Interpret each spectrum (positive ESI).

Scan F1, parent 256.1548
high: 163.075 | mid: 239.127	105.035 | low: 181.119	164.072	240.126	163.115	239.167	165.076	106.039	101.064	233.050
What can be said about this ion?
Likely formula C13H18O4 ([M+NH4]+, ion C13H22NO4+). Likely class: Benzene and substituted derivatives. A better scan would help confirm this. Estimated probability 0.90. RT 4.1 min.
Peaks:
105.035: C7H5O+ (C6H17NO3 lost)
163.075: C10H11O2+ (C3H11NO2 lost)
239.127: C13H19O4+ (NH3 lost)

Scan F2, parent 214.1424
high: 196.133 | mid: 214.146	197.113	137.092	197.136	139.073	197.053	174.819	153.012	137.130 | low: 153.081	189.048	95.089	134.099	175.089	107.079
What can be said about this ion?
The ion is C11H20NO3+. A better scan would help confirm this. RT 4.1 min.

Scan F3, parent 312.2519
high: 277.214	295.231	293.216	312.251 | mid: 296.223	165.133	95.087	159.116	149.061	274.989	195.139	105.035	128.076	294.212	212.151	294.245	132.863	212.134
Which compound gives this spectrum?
Ion formula probably C18H34NO3+. Some main peaks are unassigned, so the spectrum may be mixed. RT 4.1 min.

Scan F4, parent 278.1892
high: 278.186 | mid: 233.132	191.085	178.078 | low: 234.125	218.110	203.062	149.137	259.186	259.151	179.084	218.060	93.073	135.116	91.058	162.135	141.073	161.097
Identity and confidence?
Precursor loses C2H7N to 233.132. Tentative formulas, best first: C20H24N+, score 0.73. The first would be C20H23N as [M+H]+. Under C20H24N+: assigned ions: 233.132 C18H17+, 191.085 C15H11+, 179.084 C14H11+, 135.116 C10H15+. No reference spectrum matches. RT 4.1 min.

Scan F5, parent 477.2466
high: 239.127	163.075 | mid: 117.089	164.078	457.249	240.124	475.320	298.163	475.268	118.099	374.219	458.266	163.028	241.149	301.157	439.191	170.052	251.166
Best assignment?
Likely formula C13H18O4 ([2M+H]+, ion C26H37O8+). Likely class: Benzene and substituted derivatives. This ion alone may not settle the call. Estimated probability 0.86. RT 4.2 min.
Peaks:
163.075: C10H11O2+
239.127: C13H19O4+
251.166: C15H23O3+

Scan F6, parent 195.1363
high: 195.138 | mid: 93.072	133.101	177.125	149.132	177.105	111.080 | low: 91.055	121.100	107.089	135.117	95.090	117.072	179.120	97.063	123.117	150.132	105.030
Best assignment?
Ion formula probably C12H19O2+. RT 4.2 min.

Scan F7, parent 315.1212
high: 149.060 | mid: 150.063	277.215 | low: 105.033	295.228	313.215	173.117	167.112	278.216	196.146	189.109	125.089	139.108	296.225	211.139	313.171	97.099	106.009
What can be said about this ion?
[M+H]+ of C18H18O5; best candidate, uncertain: Diethylene glycol dibenzoate, O=C(OCCOCCOC(=O)c1ccccc1)c1ccccc1. A better scan would help confirm this. Estimated probability 0.50. RT 4.2 min.
Chance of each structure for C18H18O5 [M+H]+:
0.50 Diethylene glycol dibenzoate, O=C(OCCOCCOC(=O)c1ccccc1)c1ccccc1
0.50 not listed
Peaks:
105.033: C7H5O+
149.060: C9H9O2+ (C9H10O3 lost)

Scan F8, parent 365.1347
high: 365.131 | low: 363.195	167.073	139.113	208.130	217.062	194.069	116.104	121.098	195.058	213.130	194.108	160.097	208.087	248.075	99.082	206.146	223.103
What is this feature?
Low-mass fragments fit 99.082 C6H11O+. No confident formula. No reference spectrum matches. RT 4.2 min.

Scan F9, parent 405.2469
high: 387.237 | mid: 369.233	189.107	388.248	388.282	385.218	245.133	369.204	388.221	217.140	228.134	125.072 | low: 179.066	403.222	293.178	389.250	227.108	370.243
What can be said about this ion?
The ion is C20H37O8+. A better scan would help confirm this. RT 4.2 min.

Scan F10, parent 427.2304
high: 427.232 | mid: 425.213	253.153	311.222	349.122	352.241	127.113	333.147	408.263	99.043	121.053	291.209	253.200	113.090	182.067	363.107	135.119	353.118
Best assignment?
Ion formula probably C20H36NaO8+. This ion alone may not settle the call. RT 4.2 min.

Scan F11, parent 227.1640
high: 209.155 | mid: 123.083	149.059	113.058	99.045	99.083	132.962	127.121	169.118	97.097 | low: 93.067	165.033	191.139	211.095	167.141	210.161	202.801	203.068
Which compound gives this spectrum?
Ion formula probably C13H23O3+. Estimated probability 0.56. RT 4.2 min.
Chance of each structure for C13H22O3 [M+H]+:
0.11 4,6,9-trimethyldecane-3,5,7-trione, CCC(=O)C(C)C(=O)C(C)C(=O)CC(C)C
0.03 3-(1-Hydroxyoctyl)-5-methyl-2(5H)-furanone, CCCCCCCC(O)C1=CC(C)OC1=O
0.86 not listed
Peaks:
99.045: C5H7O2+ (C8H16O lost)
113.058: C6H9O2+ (C7H14O lost)
209.155: C13H21O2+ (H2O lost)

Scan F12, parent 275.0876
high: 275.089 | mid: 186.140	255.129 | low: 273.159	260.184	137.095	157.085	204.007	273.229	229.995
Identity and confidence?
The ion is C13H16NaO5+. This ion alone may not settle the call. RT 4.2 min.

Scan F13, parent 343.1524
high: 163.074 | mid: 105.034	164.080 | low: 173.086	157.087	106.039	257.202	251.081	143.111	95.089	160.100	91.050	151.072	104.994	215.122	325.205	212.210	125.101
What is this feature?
[M+H]+ of C20H22O5; best candidate, uncertain: Di(propylene glycol) dibenzoate, CC(COCC(C)OC(=O)c1ccccc1)OC(=O)c1ccccc1. Estimated probability 0.54. RT 4.2 min.
Chance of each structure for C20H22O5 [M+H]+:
0.54 Di(propylene glycol) dibenzoate, CC(COCC(C)OC(=O)c1ccccc1)OC(=O)c1ccccc1
0.07 2-(2-benzoyloxypropoxy)propyl benzoate, CC(COC(=O)c1ccccc1)OCC(C)OC(=O)c1ccccc1
0.06 3-(3-benzoyloxypropoxy)propyl benzoate, O=C(OCCCOCCCOC(=O)c1ccccc1)c1ccccc1
0.33 not listed
Peaks:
105.034: C7H5O+
157.087: C8H13O3+ (C12H10O2 lost)
163.074: C10H11O2+ (C10H12O3 lost)

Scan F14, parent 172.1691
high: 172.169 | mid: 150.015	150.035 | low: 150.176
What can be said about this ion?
Ion formula probably C10H22NO+. RT 4.3 min.

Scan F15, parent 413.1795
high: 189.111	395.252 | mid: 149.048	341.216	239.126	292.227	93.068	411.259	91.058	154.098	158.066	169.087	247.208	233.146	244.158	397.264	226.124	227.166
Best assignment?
No confident formula. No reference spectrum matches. RT 4.3 min.

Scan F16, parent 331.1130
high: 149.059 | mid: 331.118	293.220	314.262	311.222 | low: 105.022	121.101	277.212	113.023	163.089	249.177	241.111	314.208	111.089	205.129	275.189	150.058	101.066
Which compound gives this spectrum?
Ion formula probably C18H19O6+. A better scan would help confirm this. Estimated probability 0.77. RT 4.3 min.
Peaks:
113.023: C5H5O3+
121.101: C9H13+
149.059: C9H9O2+ (C9H10O4 lost)
331.118: C18H19O6+ precursor

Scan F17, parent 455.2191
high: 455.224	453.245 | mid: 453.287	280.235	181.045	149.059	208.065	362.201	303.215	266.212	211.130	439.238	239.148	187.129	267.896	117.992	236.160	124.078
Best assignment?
Ion formula probably C21H36NaO9+. This ion alone may not settle the call. Some main peaks are unassigned, so the spectrum may be mixed. RT 4.3 min.

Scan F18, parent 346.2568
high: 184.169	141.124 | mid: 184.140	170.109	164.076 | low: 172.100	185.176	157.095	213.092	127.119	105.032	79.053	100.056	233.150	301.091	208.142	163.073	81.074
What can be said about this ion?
Ion formula probably C18H36NO5+. A better scan would help confirm this. Estimated probability 0.70. RT 4.3 min.
Peaks:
79.053: C6H7+
184.169: C11H22NO+ (C7H14O4 lost)

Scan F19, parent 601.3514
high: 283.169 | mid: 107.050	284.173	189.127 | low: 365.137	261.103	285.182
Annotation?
Ion formula probably C38H49O6+. Estimated probability 0.80. RT 4.4 min.
Peaks:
107.050: C7H7O+
189.127: C13H17O+
283.169: C19H23O2+
365.137: C22H21O5+

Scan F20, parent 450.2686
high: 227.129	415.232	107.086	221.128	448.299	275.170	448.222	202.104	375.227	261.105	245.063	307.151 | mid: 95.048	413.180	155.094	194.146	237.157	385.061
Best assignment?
The ion is C21H40NO9+. A better scan would help confirm this. RT 4.4 min.

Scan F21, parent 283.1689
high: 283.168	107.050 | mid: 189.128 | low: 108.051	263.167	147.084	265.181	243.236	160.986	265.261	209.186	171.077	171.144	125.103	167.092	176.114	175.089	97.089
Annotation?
Ion formula probably C19H23O2+. Estimated probability 0.72. RT 4.4 min.
Peaks:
107.050: C7H7O+ (C12H16O lost)
189.128: C13H17O+ (C6H6O lost)
283.168: C19H23O2+ precursor

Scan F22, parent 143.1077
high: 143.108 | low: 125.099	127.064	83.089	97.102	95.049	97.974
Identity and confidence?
Ion formula probably C8H15O2+. RT 4.4 min.

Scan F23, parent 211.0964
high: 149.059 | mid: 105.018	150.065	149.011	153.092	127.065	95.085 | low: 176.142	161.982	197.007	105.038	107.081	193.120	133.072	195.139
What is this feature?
Likely 2-(2-Hydroxyethoxy)ethyl benzoate, O=C(OCCOCCO)c1ccccc1 (C11H14O4, [M+H]+). Likely class: Benzene and substituted derivatives. A better scan would help confirm this. Estimated probability 0.76. RT 4.4 min.
Chance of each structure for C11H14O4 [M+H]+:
0.76 2-(2-Hydroxyethoxy)ethyl benzoate, O=C(OCCOCCO)c1ccccc1
0.24 not listed
Peaks:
95.085: C7H11+ (C4H4O4 lost)
105.018: C3H5O4+ (C8H10 lost)
149.059: C9H9O2+ (piece *CCOC(=O)c1ccccc1)
153.092: C9H13O2+ (C2H2O2 lost)

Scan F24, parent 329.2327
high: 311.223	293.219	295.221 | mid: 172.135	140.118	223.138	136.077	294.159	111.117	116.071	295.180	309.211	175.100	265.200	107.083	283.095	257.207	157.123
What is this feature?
Ion formula probably C18H33O5+. A better scan would help confirm this. Some main peaks are unassigned, so the spectrum may be mixed. RT 4.5 min.

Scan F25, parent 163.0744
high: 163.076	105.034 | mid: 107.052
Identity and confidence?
The ion is C10H11O2+. A better scan would help confirm this. Estimated probability 0.96. RT 4.5 min.
Chance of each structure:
0.14 Allyl benzoate, C=CCOC(=O)c1ccccc1 as [M+H]+
0.06 Benzoylacetone, CC(=O)CC(=O)c1ccccc1 as [M+H]+
0.03 2-phenyl-1,3-dioxan-2-ol, OC1(c2ccccc2)OCCCO1 as [M+H-H2O]+
0.77 not listed
Peaks:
105.034: C7H5O+ (C3H6O lost)
163.076: C10H11O2+ precursor

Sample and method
Organism: Homo sapiens
MS platform: maXis
This injection: material: skin swab; extract: 80% methanol; method: reverse phase C18, positive ESI, maXis II; treatment: decomposition of donor body outdoors; clinical group: deceased
Title: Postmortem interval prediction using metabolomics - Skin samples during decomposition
